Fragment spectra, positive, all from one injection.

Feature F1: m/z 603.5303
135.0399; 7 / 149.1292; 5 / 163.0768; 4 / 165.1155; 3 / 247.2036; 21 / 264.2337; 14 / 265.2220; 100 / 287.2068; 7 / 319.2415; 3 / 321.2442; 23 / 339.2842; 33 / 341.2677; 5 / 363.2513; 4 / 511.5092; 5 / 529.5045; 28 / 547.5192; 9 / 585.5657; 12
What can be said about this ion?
Ion formula probably C39H71O4+. This scan alone may not settle the call. Much of the strong signal is not assigned to this ion. RT 53.5 min.

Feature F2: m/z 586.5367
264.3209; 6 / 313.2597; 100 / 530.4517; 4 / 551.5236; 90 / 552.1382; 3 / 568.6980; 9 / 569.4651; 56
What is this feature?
Composition C35H72NO5+; not identified further. Class: Glycerolipids. This scan alone may not settle the call. Confidence 0.95. RT 53.5 min.

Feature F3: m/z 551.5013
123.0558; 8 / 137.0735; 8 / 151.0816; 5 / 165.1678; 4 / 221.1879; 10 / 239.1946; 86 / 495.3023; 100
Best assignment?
Composition C35H67O4+; not identified further. This scan alone may not settle the call. Much of the strong signal is not assigned to this ion. RT 53.5 min.

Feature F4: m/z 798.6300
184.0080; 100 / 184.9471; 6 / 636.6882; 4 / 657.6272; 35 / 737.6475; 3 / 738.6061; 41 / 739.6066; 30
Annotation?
Ion formula probably C46H89NO7P+. This scan alone may not settle the call. RT 53.6 min.

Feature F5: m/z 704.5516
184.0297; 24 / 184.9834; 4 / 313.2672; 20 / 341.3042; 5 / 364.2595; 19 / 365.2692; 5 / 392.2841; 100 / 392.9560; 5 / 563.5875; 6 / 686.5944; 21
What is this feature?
Ion formula probably C39H79NO7P+. This scan alone may not settle the call. Much of the strong signal is not assigned to this ion. RT 53.6 min.

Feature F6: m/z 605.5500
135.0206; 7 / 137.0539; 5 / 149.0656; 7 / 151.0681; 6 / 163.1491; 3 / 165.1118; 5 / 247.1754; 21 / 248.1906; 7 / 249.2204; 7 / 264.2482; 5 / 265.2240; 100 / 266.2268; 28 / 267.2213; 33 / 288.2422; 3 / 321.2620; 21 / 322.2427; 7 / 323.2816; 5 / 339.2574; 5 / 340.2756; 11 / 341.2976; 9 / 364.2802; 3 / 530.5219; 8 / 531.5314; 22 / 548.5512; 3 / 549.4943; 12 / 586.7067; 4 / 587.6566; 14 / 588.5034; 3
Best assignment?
Composition C39H73O4+; not identified further. This scan alone may not settle the call. RT 53.7 min.

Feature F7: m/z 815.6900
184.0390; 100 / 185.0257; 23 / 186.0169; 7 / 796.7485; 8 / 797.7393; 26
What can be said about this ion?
Ion formula probably C51H92NO6+. What was isolated is the M+1 isotope of that ion. Confidence 0.66. RT 53.7 min.

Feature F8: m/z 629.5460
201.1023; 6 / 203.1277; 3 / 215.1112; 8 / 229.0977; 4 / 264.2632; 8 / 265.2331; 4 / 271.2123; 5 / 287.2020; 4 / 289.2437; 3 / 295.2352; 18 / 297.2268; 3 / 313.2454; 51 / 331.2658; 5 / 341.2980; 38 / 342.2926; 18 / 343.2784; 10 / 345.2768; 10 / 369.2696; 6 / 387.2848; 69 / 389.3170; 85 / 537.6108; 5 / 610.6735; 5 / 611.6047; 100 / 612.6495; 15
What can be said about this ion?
Composition C41H73O4+; not identified further. This scan alone may not settle the call. Much of the strong signal is not assigned to this ion. RT 53.7 min.

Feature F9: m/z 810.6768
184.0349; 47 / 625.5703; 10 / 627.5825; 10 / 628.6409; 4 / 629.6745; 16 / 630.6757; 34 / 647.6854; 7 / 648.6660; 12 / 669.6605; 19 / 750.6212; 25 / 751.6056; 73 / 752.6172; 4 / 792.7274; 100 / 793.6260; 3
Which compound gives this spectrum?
Ion formula probably C48H92NO8+. This scan alone may not settle the call. RT 54.0 min.

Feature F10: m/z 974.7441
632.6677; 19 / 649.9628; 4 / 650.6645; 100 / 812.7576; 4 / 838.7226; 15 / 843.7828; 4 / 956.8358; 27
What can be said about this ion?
Ion formula probably C54H104NO13+. This scan alone may not settle the call. RT 54.0 min.

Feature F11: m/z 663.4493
383.1384; 15 [C22H24O4P+] / 439.2010; 58 [C26H32O4P+] / 495.2630; 100 [C30H40O4P+ loss of C12H24] / 551.3257; 24 [C34H48O4P+ loss of C8H16] / 607.3875; 3
Annotation?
Likely Tris(2,4-di-tert-butylphenyl)phosphate, CC(C)(C)c1ccc(OP(=O)(Oc2ccc(C(C)(C)C)cc2C(C)(C)C)Oc2ccc(C(C)(C)C)cc2C(C)(C)C)c(C(C)(C)C)c1 or a close isomer (C42H63O4P, [M+H]+). Class: Organic phosphoric acids and derivatives. Confidence 0.73. RT 54.1 min.
Possible structures for C42H63O4P [M+H]+ (probability): 0.39 Tris(2,4-di-tert-butylphenyl)phosphate, CC(C)(C)c1ccc(OP(=O)(Oc2ccc(C(C)(C)C)cc2C(C)(C)C)Oc2ccc(C(C)(C)C)cc2C(C)(C)C)c(C(C)(C)C)c1; 0.04 tris(3,5-ditert-butylphenyl) phosphate, CC(C)(C)c1cc(OP(=O)(Oc2cc(C(C)(C)C)cc(C(C)(C)C)c2)Oc2cc(C(C)(C)C)cc(C(C)(C)C)c2)cc(C(C)(C)C)c1; 0.57 none of these

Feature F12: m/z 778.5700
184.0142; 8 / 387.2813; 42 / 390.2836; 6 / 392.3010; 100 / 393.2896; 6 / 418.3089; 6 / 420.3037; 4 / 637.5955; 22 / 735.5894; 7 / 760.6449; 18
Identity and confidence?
Composition C45H81NO7P+; not identified further. This scan alone may not settle the call. RT 54.3 min.

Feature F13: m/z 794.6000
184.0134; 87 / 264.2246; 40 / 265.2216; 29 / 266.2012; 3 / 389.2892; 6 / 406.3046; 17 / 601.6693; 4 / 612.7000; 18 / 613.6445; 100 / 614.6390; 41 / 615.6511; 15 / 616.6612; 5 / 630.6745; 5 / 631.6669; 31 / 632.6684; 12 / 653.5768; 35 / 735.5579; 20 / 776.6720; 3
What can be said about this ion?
Composition C46H85NO7P+; not identified further. This scan alone may not settle the call. RT 54.3 min.

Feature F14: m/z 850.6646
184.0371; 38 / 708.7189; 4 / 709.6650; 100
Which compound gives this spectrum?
Ion formula probably C50H93NO7P+. RT 54.4 min.

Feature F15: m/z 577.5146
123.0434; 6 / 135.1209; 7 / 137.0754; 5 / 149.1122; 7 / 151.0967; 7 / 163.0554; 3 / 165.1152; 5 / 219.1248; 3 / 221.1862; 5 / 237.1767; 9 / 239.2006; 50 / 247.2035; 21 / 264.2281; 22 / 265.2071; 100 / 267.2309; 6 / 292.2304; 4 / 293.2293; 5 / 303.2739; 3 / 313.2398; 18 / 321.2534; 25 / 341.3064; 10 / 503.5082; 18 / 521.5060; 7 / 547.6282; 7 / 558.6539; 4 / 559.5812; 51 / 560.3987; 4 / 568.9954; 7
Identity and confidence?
Composition C37H69O4+; not identified further. This scan alone may not settle the call. RT 54.4 min.

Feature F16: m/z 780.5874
184.0494; 5 / 361.2919; 22 / 389.3290; 19 / 392.3195; 47 / 393.3244; 4 / 420.3563; 100 [C27H48O3+•] / 639.6429; 24 / 721.5425; 6 / 762.6461; 22
What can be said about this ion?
Ion formula probably C45H83NO7P+. Confidence 0.64. RT 54.5 min.

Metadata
Organism: Homo sapiens
Mass spectrometer: LTQ Orbitrap Velos
Study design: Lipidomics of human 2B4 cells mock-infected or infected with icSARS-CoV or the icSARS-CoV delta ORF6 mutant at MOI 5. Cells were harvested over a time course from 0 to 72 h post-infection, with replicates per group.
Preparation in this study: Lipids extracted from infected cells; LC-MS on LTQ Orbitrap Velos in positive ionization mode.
Treatment: mock infection
Material: cells
Strain: 2B4
Time: 72 h post-infection
Method: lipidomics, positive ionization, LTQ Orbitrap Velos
Dose: MOI 5
Study: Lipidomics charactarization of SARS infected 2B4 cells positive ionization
